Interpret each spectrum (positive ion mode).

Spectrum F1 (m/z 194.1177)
[58.0656,21.9] [C3H8N+], [107.0490,2.8] [C7H7O+ (C4H9NO lost)], [135.0440,56.2] [C8H7O2+ (C3H9N lost)], [194.1175,100.0] [C11H16NO2+ (precursor)]
Call: [M]+ of C11H16NO2; best candidate, uncertain: (4-carboxyphenyl)methyl-trimethylazanium, C[N+](C)(C)Cc1ccc(C(=O)O)cc1. Observed at 9.6 min.
Structure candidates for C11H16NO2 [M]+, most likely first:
(4-carboxyphenyl)methyl-trimethylazanium, C[N+](C)(C)Cc1ccc(C(=O)O)cc1 58%
(3-carboxyphenyl)methyl-trimethylazanium, C[N+](C)(C)Cc1cccc(C(=O)O)c1 6%
something else 36%

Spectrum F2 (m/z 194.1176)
[58.0656,18.3] [C3H8N+], [107.0493,2.9] [C7H7O+ (C4H9NO lost)], [135.0441,52.1] [C8H7O2+ (C3H9N lost)], [194.1176,100.0] [C11H16NO2+ (precursor)]
Call: [M]+ of C11H16NO2; best candidate, uncertain: (4-carboxyphenyl)methyl-trimethylazanium, C[N+](C)(C)Cc1ccc(C(=O)O)cc1. Observed at 6.6 min.
Structure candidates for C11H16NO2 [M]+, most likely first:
(4-carboxyphenyl)methyl-trimethylazanium, C[N+](C)(C)Cc1ccc(C(=O)O)cc1 58%
(3-carboxyphenyl)methyl-trimethylazanium, C[N+](C)(C)Cc1cccc(C(=O)O)c1 6%
something else 36%

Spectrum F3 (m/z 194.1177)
[58.0657,16.5] [C3H8N+], [107.0491,3.5] [C7H7O+ (C4H9NO lost)], [135.0441,57.2] [C8H7O2+ (C3H9N lost)], [194.1176,100.0] [C11H16NO2+ (precursor)]
Call: [M]+ of C11H16NO2; best candidate, uncertain: (4-carboxyphenyl)methyl-trimethylazanium, C[N+](C)(C)Cc1ccc(C(=O)O)cc1. Observed at 8.3 min.
Structure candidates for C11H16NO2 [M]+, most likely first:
(4-carboxyphenyl)methyl-trimethylazanium, C[N+](C)(C)Cc1ccc(C(=O)O)cc1 58%
(3-carboxyphenyl)methyl-trimethylazanium, C[N+](C)(C)Cc1cccc(C(=O)O)c1 6%
something else 36%

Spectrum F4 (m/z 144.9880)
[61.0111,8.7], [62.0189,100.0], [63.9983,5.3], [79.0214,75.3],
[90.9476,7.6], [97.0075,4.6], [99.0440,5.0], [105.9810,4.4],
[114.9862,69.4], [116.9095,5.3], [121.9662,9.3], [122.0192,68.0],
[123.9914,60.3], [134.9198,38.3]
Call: Reads as inorganic or metal-containing ion. Observed at 1.1 min.

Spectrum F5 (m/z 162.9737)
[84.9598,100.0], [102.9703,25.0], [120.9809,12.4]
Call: Reads as inorganic or metal-containing ion. Observed at 1.0 min.

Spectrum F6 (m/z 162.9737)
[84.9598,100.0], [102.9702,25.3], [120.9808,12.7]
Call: Reads as inorganic or metal-containing ion. Observed at 2.3 min.

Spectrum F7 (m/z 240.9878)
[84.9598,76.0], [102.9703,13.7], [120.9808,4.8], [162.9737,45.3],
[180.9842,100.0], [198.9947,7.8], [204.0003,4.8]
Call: Reads as inorganic or metal-containing ion. This scan alone may not settle the call. Observed at 1.0 min.

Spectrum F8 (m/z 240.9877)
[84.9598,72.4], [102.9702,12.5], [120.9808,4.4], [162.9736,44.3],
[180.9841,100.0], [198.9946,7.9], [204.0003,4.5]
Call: Reads as inorganic or metal-containing ion. This scan alone may not settle the call. Observed at 1.3 min.

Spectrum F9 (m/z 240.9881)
[84.9599,70.1], [102.9703,11.7], [120.9809,4.9], [162.9737,42.6],
[180.9842,100.0] [C5H3FN2NaOS+ (C2H4S lost)], [198.9949,8.3]
Call: Tentative composition C7H7FN2NaOS2+. This scan alone may not settle the call. Observed at 2.0 min.

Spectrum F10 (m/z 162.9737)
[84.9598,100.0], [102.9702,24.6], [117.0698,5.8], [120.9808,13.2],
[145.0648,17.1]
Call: Reads as calcium adduct ion (CaC3H7O3S+). Observed at 2.8 min.

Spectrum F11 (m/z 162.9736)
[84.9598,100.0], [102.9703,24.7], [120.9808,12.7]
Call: Reads as calcium adduct ion (CaC3H7O3S+). Observed at 3.4 min.

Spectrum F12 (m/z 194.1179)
[58.0657,17.5] [C3H8N+], [107.0491,2.9] [C7H7O+ (C4H9NO lost)], [135.0441,57.8] [C8H7O2+ (C3H9N lost)], [194.1177,100.0] [C11H16NO2+ (precursor)]
Call: [M]+ of C11H16NO2; best candidate, uncertain: (4-carboxyphenyl)methyl-trimethylazanium, C[N+](C)(C)Cc1ccc(C(=O)O)cc1. Observed at 7.8 min.
Structure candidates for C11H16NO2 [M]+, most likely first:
(4-carboxyphenyl)methyl-trimethylazanium, C[N+](C)(C)Cc1ccc(C(=O)O)cc1 58%
(3-carboxyphenyl)methyl-trimethylazanium, C[N+](C)(C)Cc1cccc(C(=O)O)c1 6%
something else 36%

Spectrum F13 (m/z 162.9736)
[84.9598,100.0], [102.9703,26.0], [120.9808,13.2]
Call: Reads as inorganic or metal-containing ion. Observed at 1.6 min.

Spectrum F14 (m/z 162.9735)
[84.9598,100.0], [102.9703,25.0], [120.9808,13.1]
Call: Reads as inorganic or metal-containing ion. Observed at 3.9 min.

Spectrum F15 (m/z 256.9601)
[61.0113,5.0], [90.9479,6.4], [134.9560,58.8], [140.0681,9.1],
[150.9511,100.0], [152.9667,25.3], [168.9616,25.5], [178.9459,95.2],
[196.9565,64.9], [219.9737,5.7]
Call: Reads as inorganic or metal-containing ion. Observed at 1.1 min.

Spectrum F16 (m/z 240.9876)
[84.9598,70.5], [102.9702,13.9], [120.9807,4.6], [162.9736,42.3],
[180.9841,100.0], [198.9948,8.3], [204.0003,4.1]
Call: Reads as inorganic or metal-containing ion. This scan alone may not settle the call. Observed at 1.8 min.

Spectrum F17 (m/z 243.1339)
[69.0703,19.3] [C5H9+], [76.0397,6.4] [C2H6NO2+], [84.0810,26.4] [C5H10N+], [84.9599,29.0],
[88.0394,17.5] [C3H6NO2+], [100.0393,15.8] [C4H6NO2+], [102.0914,100.0] [C5H12NO+], [102.9704,5.4],
[137.1071,4.1] [C8H13N2+], [138.0914,4.5] [C8H12NO+], [144.1020,61.4] [C7H14NO2+ (C4H5NO2 lost)], [154.0863,8.7] [C8H12NO2+ (C3H7NO2 lost)],
[162.9735,10.4], [164.9688,6.4], [165.1024,10.1] [C9H13N2O+ (C2H6O3 lost)], [180.9843,26.0],
[182.9794,23.7], [201.1233,76.2] [C9H17N2O3+ (C2H2O lost)], [243.1346,14.9] [C11H19N2O4+ (precursor)]
Call: [M+H]+ of C11H18N2O4; best candidate, uncertain: CC(=O)N(O)CCCCCn1c(O)ccc1O. Observed at 1.6 min.
Structure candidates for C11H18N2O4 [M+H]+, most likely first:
CC(=O)N(O)CCCCCn1c(O)ccc1O 67%
something else 33%

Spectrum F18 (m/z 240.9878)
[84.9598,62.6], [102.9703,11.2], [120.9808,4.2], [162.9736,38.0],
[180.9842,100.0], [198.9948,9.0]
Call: Reads as inorganic or metal-containing ion. This scan alone may not settle the call. Observed at 2.5 min.

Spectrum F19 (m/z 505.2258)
[91.8695,10.9], [103.0463,5.8], [124.1593,5.8], [144.8884,6.7],
[203.0532,24.0] [C6H12NaO6+], [343.1741,17.3] [C17H27O7+], [454.4405,6.5], [505.2254,100.0] [C21H38NaO12+ (precursor)]
Call: Tentative composition C21H38NaO12+. Observed at 4.2 min.
Structure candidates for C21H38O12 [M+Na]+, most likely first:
CC(C)CCCCCC(=O)OCC1OC(OC2OC(CO)C(O)C(O)C2O)C(O)C(O)C1O 5%
CCCCCCCCC(=O)OCC1OC(OC2C(CO)OC(O)C(O)C2O)C(O)C(O)C1O 5%
CCCCCCCCC(=O)OCC1OC(CO)(OC2OC(OC)C(O)C(O)C2O)C(O)C1O 4%
CCCCCCCCC(=O)OCC1(OC2OC(CO)C(O)C(O)C2O)OC(CO)C(O)C1O (in silico) 4%
something else 82%

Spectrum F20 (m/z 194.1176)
[58.0656,15.9] [C3H8N+], [107.0490,2.6] [C7H7O+ (C4H9NO lost)], [135.0440,54.5] [C8H7O2+ (C3H9N lost)], [194.1175,100.0] [C11H16NO2+ (precursor)]
Call: [M]+ of C11H16NO2; best candidate, uncertain: (4-carboxyphenyl)methyl-trimethylazanium, C[N+](C)(C)Cc1ccc(C(=O)O)cc1. Observed at 9.1 min.
Structure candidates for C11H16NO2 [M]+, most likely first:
(4-carboxyphenyl)methyl-trimethylazanium, C[N+](C)(C)Cc1ccc(C(=O)O)cc1 58%
(3-carboxyphenyl)methyl-trimethylazanium, C[N+](C)(C)Cc1cccc(C(=O)O)c1 6%
something else 36%

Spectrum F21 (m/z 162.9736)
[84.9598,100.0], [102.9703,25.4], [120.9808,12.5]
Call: Reads as inorganic or metal-containing ion. Observed at 1.8 min.

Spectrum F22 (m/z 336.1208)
[63.9663,3.3], [90.8692,3.3], [92.8771,3.9], [210.0737,73.2] [C8H13NNaO4+],
[234.2795,3.9], [237.8336,4.1], [336.1208,100.0] [C18H19NNaO4+ (precursor)]
Call: Likely feruloyltyramine, COc1cc(C=CC(=O)NCCc2ccc(O)cc2)ccc1O (C18H19NO4, [M+Na]+). This ion alone may not settle the call. Observed at 3.1 min.

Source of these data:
Instrument: Q Exactive
Preparation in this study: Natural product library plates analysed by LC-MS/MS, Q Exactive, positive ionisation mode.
Method: Q Exactive, positive mode
Material: natural product library plate
Dataset: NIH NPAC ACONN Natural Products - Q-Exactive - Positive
